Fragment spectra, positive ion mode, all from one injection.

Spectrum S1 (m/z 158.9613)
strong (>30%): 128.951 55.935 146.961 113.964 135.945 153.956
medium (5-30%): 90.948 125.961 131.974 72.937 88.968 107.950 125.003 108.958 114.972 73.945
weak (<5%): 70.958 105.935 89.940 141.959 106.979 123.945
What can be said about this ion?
Reads as inorganic or metal-containing ion. (p = 0.80). It comes off at 8.3 min.

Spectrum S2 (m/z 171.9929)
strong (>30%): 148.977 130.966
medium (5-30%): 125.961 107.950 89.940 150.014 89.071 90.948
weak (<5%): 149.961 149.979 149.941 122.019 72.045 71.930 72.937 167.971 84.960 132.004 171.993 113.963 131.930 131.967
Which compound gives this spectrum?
Reads as inorganic or metal-containing ion. (p = 0.80). It comes off at 8.3 min.

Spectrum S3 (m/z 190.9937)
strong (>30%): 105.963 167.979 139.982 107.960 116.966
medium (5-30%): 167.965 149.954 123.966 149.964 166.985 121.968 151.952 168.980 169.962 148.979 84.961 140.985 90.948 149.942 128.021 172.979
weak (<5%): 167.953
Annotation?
Reads as inorganic or metal-containing ion. (p = 0.80). It comes off at 8.3 min.

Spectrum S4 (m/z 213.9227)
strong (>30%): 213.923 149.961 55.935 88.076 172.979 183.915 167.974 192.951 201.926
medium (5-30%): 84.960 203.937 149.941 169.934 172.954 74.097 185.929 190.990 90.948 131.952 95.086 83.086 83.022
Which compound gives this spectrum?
Reads as inorganic or metal-containing ion. (p = 0.80). It comes off at 8.3 min.

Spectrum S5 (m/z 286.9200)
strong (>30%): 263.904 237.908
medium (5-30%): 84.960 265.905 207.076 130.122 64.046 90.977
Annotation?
Reads as inorganic or metal-containing ion. (p = 0.80). It comes off at 8.3 min.

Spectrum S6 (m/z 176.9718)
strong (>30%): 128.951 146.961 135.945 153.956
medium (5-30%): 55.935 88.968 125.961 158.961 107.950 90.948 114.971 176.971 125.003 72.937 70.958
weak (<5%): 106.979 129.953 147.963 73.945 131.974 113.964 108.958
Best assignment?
Reads as inorganic or metal-containing ion. (p = 0.80). It comes off at 8.4 min.

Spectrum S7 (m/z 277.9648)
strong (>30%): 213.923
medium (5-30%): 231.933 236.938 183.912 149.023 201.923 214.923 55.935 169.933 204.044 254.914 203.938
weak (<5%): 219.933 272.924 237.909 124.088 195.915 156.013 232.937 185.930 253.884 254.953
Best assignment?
Reads as inorganic or metal-containing ion. (p = 0.80). It comes off at 8.3 min.

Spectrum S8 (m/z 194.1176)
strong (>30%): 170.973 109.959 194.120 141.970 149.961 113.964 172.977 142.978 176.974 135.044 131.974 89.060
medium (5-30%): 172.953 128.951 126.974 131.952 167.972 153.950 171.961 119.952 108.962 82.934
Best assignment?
Reads as inorganic or metal-containing ion. (p = 0.80). It comes off at 8.3 min.

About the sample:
Mass spectrometer: Q Exactive
Study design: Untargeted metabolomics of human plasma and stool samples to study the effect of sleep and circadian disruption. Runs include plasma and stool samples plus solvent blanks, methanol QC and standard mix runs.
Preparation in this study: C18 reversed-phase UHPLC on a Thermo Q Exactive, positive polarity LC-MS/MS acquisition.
Method: C18 RP-UHPLC, positive mode, Q Exactive
Run type: pooled QC
Dataset: ONR HumanStudy
Tags: Sleep
MassIVE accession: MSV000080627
